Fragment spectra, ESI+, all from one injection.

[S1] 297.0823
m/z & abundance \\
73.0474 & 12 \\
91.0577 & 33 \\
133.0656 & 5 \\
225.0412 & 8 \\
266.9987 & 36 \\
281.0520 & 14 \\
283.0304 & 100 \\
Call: Reads as iron adduct ion (FeC10H25O4S+). Eluted at 350 s.

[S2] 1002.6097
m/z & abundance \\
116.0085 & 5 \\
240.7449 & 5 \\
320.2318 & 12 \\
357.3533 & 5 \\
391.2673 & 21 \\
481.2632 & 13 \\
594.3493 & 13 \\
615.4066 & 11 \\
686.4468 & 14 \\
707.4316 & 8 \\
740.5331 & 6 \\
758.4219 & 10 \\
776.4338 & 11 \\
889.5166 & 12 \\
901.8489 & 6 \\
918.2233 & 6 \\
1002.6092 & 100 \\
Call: [M+Na]+ of C49H85N7O13; a weak lead is CC(C)CCCCCCC1CC(=O)NC(CCC(=O)O)C(=O)NC(CC(C)C)C(=O)NC(CC(C)C)C(=O)NC(C(C)C)C(=O)NC(CC(=O)O)C(=O)NC(CC(C)C)C(=O)NC(C(C)C)C(=O)O1 or something close to it. Eluted at 358 s.
Peak assignments: 1002.6092 precursor; 357.3533 C26H45+; 320.2318 C16H31N3NaO2+

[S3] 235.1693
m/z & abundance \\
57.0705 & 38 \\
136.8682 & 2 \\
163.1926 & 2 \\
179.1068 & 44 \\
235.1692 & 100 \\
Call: [M+H]+ of C15H22O2; a weak lead is 3,5-Ditert-butyl-4-hydroxybenzaldehyde, CC(C)(C)c1cc(C=O)cc(C(C)(C)C)c1O or something close to it. Eluted at 340 s.
Ranked candidates for C15H22O2 [M+H]+: 0.48 3,5-Ditert-butyl-4-hydroxybenzaldehyde, CC(C)(C)c1cc(C=O)cc(C(C)(C)C)c1O; 0.08 3,5-Di-tert-butylsalicylaldehyde, CC(C)(C)c1cc(C=O)c(O)c(C(C)(C)C)c1; 0.04 6-tert-butyl-2,2-dimethyl-3,4-dihydrochromen-7-ol, CC1(C)CCc2cc(C(C)(C)C)c(O)cc2O1; 0.40 none of these
Peak assignments: 235.1692 precursor; 179.1068 C11H15O2+ loss of C4H8; 57.0705 C4H9+

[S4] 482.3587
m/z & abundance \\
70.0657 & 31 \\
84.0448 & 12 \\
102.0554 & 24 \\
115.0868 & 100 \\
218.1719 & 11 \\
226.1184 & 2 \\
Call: Best ion formula, uncertain: C26H48N3O5+. Eluted at 346 s.
Peak assignments: 115.0868 C5H11N2O+; 102.0554 C4H8NO2+; 84.0448 C4H6NO+; 70.0657 C4H8N+

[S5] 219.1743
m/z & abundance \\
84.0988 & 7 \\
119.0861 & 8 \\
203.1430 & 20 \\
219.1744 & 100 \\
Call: C15H23O+; most likely C15H22O as [M+H]+. No structure assigned. Eluted at 351 s.
Ranked candidates for C15H22O [M+H]+: 0.07 dihydro-ar-turmerone, Cc1ccc(C(C)CC(=O)CC(C)C)cc1; 0.05 5-methyl-2-(4-methylphenyl)heptan-4-one, CCC(C)C(=O)CC(C)c1ccc(C)cc1; 0.88 none of these
Peak assignments: 219.1744 precursor; 203.1430 C14H19O+ loss of CH4; 119.0861 C9H11+

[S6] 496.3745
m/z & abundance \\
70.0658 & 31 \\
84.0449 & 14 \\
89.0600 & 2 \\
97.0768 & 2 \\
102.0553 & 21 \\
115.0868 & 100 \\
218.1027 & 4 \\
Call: Best ion formula, uncertain: C27H50N3O5+. Eluted at 352 s.
Peak assignments: 115.0868 C5H11N2O+; 102.0553 C4H8NO2+; 84.0449 C4H6NO+; 70.0658 C4H8N+

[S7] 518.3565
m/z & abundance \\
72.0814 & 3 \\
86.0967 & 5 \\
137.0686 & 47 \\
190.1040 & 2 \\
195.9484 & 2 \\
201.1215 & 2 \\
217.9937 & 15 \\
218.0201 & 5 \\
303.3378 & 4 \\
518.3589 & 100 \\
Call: C27H49N3NaO5+; most likely C27H49N3O5 as [M+Na]+. No structure assigned. This scan alone may not settle the call. Eluted at 352 s.
Peak assignments: 518.3589 precursor; 201.1215 C7H18N2NaO3+; 137.0686 C5H10N2NaO+; 86.0967 C5H12N+; 72.0814 C4H10N+

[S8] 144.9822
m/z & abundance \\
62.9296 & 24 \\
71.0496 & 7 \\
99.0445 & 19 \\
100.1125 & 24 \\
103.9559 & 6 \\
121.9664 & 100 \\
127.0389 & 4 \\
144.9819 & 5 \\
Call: Likely inorganic or metal-containing ion. Eluted at 356 s.

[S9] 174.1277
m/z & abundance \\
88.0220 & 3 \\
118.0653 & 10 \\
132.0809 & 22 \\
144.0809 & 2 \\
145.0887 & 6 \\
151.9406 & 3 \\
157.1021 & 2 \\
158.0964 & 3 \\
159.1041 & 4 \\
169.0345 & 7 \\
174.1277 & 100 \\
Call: Tentatively 2,2,4-Trimethyl-1,2-dihydroquinoline, CC1=CC(C)(C)Nc2ccccc21 (C12H15N, [M+H]+). Eluted at 347 s.
Ranked candidates for C12H15N [M+H]+: 0.65 2,2,4-Trimethyl-1,2-dihydroquinoline, CC1=CC(C)(C)Nc2ccccc21; 0.35 none of these
Peak assignments: 174.1277 precursor; 159.1041 C11H13N+•; 158.0964 C11H12N+ loss of CH4; 157.1021 C12H13+ loss of NH3; 145.0887 C10H11N+•; 144.0809 C10H10N+ loss of C2H6; 132.0809 C9H10N+ loss of C3H6; 118.0653 C8H8N+ loss of C4H8

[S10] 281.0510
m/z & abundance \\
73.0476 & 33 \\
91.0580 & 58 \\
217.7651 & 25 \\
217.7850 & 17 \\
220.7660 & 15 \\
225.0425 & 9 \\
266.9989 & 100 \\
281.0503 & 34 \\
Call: Likely siloxane background ion. Eluted at 338 s.

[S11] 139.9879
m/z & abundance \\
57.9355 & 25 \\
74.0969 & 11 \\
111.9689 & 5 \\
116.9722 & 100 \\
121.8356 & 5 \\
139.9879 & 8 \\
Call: Likely inorganic or metal-containing ion. Eluted at 357 s.

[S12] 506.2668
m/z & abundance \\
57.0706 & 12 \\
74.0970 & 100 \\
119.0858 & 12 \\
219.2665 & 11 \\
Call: Small ions: 119.0858 C9H11+, 74.0970 C4H12N+. Candidate ion formulas, none certain: C27H41NO6P+, score 0.40. Eluted at 347 s.

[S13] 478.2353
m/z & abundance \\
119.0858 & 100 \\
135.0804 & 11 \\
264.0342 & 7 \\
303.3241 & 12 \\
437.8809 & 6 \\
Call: Small ions: 135.0804 C9H11O+, 119.0858 C9H11+. Eluted at 348 s.

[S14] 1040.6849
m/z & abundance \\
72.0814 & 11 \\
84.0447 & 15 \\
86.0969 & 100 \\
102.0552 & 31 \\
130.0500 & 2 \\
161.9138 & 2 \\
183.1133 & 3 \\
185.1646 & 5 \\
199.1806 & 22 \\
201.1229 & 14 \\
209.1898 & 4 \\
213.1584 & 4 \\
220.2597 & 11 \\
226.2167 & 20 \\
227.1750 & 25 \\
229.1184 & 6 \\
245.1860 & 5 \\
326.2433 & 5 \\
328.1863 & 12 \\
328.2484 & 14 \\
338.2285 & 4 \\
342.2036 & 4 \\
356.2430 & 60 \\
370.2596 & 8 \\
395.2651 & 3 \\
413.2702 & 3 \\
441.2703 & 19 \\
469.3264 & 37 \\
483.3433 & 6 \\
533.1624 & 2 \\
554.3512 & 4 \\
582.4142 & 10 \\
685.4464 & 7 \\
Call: [M+H]+ of C52H93N7O14; a weak lead is CCCCCCCCCCCC(O)CC(=O)NC(CCC(=O)O)C(=O)NC(CC(C)C)C(=O)NC(CC(C)C)C(=O)NC(C(=O)NC(CC(=O)O)C(=O)NC(CC(C)C)C(=O)NC(CC(C)C)C(=O)O)C(C)C or something close to it. Class: Carboxylic acids and derivatives. Eluted at 359 s.
Ranked candidates for C52H93N7O14 [M+H]+: 0.14 CC(C)CCCCCCCCC(O)CC(=O)NC(CCC(=O)O)C(=O)NC(CC(C)C)C(=O)NC(CC(C)C)C(=O)NC(C(=O)NC(CC(=O)O)C(=O)NC(CC(C)C)C(=O)NC(CC(C)C)C(=O)O)C(C)C; 0.08 Gageostatin A, CCC(C)CCCCCCCC(O)CC(=O)NC(CCC(=O)O)C(=O)NC(CC(C)C)C(=O)NC(CC(C)C)C(=O)NC(C(=O)NC(CC(=O)O)C(=O)NC(CC(C)C)C(=O)NC(CC(C)C)C(=O)O)C(C)C; 0.07 CCCCCCCCCCCC(O)CC(=O)NC(CCC(=O)O)C(=O)NC(CC(C)C)C(=O)NC(CC(C)C)C(=O)NC(C(=O)NC(CC(=O)O)C(=O)NC(CC(C)C)C(=O)NC(CC(C)C)C(=O)O)C(C)C; 0.71 none of these
Peak assignments: 356.2430 C19H34NO5+; 338.2285 C14H32N3O6+; 328.2484 C18H34NO4+; 328.1863 C15H26N3O5+; 245.1860 C12H25N2O3+; 229.1184 C10H17N2O4+; 227.1750 C12H23N2O2+; 226.2167 C14H28NO+; 201.1229 C9H17N2O3+; 199.1806 C11H23N2O+; 185.1646 C10H21N2O+; 102.0552 C4H8NO2+; 86.0969 C5H12N+; 84.0447 C4H6NO+; 72.0814 C4H10N+

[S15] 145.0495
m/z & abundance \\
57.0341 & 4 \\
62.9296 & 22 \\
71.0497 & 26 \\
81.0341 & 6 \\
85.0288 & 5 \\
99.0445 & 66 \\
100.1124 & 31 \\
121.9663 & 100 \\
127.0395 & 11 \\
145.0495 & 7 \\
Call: Composition C6H9O4+; not identified further. May be an in-source fragment. Much of the strong signal is not assigned to this ion. Eluted at 338 s.

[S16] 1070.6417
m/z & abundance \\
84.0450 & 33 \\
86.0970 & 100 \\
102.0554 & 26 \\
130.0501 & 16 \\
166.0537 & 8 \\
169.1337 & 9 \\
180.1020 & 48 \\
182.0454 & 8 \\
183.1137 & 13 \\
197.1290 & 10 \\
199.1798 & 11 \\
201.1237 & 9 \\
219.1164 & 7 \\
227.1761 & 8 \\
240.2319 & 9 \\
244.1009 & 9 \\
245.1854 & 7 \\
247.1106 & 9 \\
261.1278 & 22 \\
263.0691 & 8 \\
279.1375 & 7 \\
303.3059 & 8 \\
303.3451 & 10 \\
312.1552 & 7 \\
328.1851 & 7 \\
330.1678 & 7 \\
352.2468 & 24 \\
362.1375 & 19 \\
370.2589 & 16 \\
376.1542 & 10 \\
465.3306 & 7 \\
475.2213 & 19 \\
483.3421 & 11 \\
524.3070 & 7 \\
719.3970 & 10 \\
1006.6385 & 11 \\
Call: C52H92N7O14S+; most likely C52H91N7O14S as [M+H]+. No structure assigned. Eluted at 355 s.
Peak assignments: 465.3306 C30H45N2S+; 352.2468 C16H30N7O2+; 330.1678 C15H20N7O2+; 328.1851 C19H26N3S+; 312.1552 C14H22N3O5+; 303.3059 C22H39+; 245.1854 C12H25N2O3+; 240.2319 C15H30NO+; 227.1761 C12H23N2O2+; 201.1237 C9H17N2O3+; 197.1290 C10H17N2O2+; 183.1137 C9H15N2O2+; 169.1337 C9H17N2O+; 166.0537 C5H12NO3S+; 130.0501 C5H8NO3+; 102.0554 C4H8NO2+; 86.0970 C5H12N+; 84.0450 C4H6NO+

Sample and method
Organisms in the study include: Botrytis cinerea, Bacillus subtilis
MS platform: Q Exactive HF
Preparation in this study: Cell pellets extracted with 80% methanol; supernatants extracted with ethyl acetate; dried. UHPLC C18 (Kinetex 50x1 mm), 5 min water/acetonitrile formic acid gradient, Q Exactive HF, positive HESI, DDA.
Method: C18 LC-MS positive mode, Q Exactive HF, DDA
Data set: Botrytis-Bacillus - Interaction
